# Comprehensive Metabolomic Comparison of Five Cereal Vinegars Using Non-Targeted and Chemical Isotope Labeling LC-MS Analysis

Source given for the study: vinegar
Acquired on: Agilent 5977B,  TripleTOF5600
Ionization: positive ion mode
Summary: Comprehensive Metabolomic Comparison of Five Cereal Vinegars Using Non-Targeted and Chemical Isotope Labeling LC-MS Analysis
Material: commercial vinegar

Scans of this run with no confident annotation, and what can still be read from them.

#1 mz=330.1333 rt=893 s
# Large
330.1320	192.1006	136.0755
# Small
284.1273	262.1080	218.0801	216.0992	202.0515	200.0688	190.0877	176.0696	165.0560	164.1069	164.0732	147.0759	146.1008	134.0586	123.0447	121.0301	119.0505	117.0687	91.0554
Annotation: Likely formula C18H19NO5 ([M+H]+, ion C18H20NO5+).

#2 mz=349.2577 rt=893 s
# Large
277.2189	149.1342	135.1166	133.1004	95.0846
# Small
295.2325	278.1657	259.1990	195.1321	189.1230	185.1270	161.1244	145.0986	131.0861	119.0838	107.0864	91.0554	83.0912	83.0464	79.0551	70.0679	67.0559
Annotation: Best ion formula, uncertain: C18H37O6+. The call may need more than this one scan.

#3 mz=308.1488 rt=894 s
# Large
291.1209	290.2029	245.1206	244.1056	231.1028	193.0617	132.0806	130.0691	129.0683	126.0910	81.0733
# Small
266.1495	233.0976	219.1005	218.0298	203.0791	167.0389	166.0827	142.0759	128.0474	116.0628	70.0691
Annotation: Best ion formula, uncertain: C16H22NO5+.

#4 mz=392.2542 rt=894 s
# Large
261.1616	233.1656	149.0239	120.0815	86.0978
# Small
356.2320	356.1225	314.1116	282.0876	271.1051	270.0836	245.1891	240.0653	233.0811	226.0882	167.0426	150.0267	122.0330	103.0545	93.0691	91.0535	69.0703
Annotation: [M+H]+ of C21H33N3O4; a weak lead is Phe-Leu-Ile, CCC(C)C(NC(=O)C(CC(C)C)NC(=O)C(N)Cc1ccccc1)C(=O)O or something close to it. Likely class: Polypeptides.
Assigned peaks: 69.0703 C5H9+ | 86.0978 C5H12N+ | 103.0545 C8H7+ | 120.0815 C8H10N+ | 149.0239 C8H5O3+ | 233.1656 C14H21N2O+ | 261.1616 C15H21N2O2+

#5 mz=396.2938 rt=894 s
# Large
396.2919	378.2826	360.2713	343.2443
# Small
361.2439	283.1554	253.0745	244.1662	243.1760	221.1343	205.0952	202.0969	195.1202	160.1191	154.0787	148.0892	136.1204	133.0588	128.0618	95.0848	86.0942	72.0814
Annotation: Losses from the precursor: H2O to 378.2826. By mass alone: 72.0814 C4H10N+. Formula candidates: C23H42NO2S+ 0.08. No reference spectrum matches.

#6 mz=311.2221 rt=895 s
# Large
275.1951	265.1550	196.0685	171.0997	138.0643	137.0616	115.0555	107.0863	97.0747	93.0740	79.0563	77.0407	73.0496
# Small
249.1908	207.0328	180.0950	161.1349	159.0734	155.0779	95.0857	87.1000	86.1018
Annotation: Best ion formula, uncertain: C18H31O4+. Much of the strong signal is not assigned to this ion.

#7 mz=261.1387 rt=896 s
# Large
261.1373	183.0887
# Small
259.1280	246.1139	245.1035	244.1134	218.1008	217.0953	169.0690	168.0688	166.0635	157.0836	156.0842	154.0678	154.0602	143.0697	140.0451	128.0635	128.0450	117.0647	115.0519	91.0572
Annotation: Best ion formula, uncertain: C18H17N2+. A better scan would help confirm this.

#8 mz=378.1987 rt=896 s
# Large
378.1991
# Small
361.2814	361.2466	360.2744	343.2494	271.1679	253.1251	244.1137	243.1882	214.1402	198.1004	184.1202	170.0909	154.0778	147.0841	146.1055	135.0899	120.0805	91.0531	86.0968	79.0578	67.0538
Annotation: Best ion formula, uncertain: C17H29N3NaO5+. This ion alone may not settle the call.
Assigned peaks: 67.0538 C5H7+ | 86.0968 C5H12N+ | 120.0805 C8H10N+ | 135.0899 C6H12N2Na+ | 154.0778 C12H10+• | 170.0909 C5H13N3NaO2+ | 198.1004 C10H13N3Na+ | 378.1991 C17H29N3NaO5+ precursor

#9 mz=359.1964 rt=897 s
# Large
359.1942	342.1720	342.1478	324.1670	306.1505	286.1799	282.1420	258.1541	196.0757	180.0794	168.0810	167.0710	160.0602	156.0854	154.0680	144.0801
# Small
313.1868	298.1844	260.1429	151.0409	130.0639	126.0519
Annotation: Losses from the precursor: NH3 to 342.1720. Formula: undetermined. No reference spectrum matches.

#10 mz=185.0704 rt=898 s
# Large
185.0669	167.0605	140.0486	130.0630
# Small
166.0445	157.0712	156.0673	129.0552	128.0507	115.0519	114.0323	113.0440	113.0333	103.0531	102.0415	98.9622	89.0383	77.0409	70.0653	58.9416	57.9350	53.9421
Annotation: Best ion formula, uncertain: C11H9N2O+. The call may need more than this one scan.

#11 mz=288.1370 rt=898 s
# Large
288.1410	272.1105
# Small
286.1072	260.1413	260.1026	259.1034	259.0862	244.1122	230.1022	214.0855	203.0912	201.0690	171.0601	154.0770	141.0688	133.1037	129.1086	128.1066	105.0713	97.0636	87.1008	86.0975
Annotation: By mass alone: 105.0713 C8H9+, 86.0975 C5H12N+. Commonly read as 86.0975 (leucine or isoleucine immonium), though other structures fit. Formula: undetermined. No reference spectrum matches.

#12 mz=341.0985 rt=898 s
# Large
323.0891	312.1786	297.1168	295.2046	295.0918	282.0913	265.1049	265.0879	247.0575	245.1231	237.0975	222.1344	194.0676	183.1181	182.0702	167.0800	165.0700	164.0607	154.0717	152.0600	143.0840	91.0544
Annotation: Losses from the precursor: H2O to 323.0891. By mass alone: 91.0544 C7H7+. Commonly read as 91.0544 (benzyl or tropylium), though other structures fit. Formula: undetermined. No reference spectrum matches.

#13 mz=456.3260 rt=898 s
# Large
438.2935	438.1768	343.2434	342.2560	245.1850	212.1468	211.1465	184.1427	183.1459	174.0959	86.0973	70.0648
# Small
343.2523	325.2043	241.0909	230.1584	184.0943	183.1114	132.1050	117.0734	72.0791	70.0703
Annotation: Best ion formula, uncertain: C23H43N4O5+. What was isolated is the M+1 isotope of that ion.

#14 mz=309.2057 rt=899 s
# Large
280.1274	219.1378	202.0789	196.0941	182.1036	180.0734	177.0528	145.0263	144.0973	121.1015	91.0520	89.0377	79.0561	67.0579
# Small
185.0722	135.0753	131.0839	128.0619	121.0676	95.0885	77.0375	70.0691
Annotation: Best ion formula, uncertain: C18H29O4+. Much of the strong signal is not assigned to this ion.

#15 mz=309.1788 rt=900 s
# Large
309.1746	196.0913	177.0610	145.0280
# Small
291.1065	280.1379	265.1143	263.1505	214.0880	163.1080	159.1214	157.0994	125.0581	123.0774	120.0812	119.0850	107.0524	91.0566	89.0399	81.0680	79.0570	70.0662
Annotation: By mass alone: 89.0399 C7H5+, 70.0662 C4H8N+. Commonly read as 70.0662 (proline immonium), though other structures fit. Formula: undetermined. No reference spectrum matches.

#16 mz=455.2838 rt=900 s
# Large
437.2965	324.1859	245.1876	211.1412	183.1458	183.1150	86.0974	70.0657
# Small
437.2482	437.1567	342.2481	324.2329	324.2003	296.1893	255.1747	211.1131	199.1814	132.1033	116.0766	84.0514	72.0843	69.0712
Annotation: By mass alone: 132.1033 C6H14NO2+, 86.0974 C5H12N+, 70.0657 C4H8N+, 69.0712 C5H9+. Commonly read as 86.0974 (leucine or isoleucine immonium), 70.0657 (proline immonium), though other structures fit. Formula: undetermined. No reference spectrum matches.

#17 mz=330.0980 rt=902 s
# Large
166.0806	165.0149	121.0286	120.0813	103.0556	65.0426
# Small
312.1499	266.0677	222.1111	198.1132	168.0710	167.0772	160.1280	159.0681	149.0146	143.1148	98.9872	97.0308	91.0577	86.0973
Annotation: By mass alone: 120.0813 C8H10N+, 103.0556 C8H7+, 86.0973 C5H12N+. Commonly read as 120.0813 (phenylalanine immonium), 86.0973 (leucine or isoleucine immonium), though other structures fit. Formula: undetermined. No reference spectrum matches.

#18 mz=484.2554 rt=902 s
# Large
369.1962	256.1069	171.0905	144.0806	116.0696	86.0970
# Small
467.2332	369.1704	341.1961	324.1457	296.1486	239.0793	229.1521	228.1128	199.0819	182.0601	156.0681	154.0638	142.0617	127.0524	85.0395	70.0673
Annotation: By mass alone: 144.0806 C10H10N+, 86.0970 C5H12N+. Commonly read as 86.0970 (leucine or isoleucine immonium), though other structures fit. Formula: undetermined. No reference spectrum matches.

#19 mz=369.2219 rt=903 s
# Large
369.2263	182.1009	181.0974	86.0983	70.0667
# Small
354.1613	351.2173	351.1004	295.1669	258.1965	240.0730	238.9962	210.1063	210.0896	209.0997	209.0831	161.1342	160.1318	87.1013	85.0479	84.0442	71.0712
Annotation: Best ion formula, uncertain: C18H30N3O5+. What was isolated is the M+1 isotope of that ion.

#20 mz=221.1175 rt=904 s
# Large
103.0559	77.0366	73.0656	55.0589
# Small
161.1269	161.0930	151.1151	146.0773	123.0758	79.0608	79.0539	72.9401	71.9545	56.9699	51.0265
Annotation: By mass alone: 79.0539 C6H7+, 73.0656 C4H9O+. Formula: undetermined. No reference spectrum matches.

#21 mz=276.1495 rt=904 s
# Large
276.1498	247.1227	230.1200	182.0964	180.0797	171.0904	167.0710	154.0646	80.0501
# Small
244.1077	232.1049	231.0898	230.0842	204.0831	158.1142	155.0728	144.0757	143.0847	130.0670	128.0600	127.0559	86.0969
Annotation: By mass alone: 86.0969 C5H12N+, 80.0501 C5H6N+. Formula: undetermined. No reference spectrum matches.

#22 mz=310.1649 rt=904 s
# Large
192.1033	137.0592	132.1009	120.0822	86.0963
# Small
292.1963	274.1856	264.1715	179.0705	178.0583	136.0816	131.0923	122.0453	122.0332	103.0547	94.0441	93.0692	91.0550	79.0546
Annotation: Best ion formula, uncertain: C16H24NO5+.
Assigned peaks: 79.0546 C6H7+ | 86.0963 C5H12N+ | 103.0547 C8H7+ | 120.0822 C8H10N+ | 137.0592 C8H9O2+ | 179.0705 C10H11O3+ | 192.1033 C11H14NO2+
